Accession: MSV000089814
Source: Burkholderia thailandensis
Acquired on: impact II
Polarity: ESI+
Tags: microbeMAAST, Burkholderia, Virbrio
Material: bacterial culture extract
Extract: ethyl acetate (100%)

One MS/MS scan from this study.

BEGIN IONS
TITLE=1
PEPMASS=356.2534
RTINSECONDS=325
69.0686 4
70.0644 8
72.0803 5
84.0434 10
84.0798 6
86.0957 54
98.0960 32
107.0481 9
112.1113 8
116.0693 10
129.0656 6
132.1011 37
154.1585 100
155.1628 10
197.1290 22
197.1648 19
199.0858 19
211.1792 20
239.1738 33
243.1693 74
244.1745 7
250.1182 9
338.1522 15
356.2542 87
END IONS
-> Tentative composition C18H34N3O4+.
Peaks: 356.2542 C18H34N3O4+ (precursor); 243.1693 C12H23N2O3+ loss of C6H11NO; 239.1738 C13H23N2O2+ loss of C5H11NO2; 211.1792 C12H23N2O+ loss of C6H11NO3; 197.1648 C11H21N2O+ loss of C7H13NO3; 154.1585 C10H20N+; 132.1011 C6H14NO2+; 129.0656 C5H9N2O2+; 116.0693 C5H10NO2+; 112.1113 C7H14N+; 107.0481 C7H7O+; 98.0960 C6H12N+; 86.0957 C5H12N+; 84.0798 C5H10N+; 84.0434 C4H6NO+; 72.0803 C4H10N+; 70.0644 C4H8N+; 69.0686 C5H9+
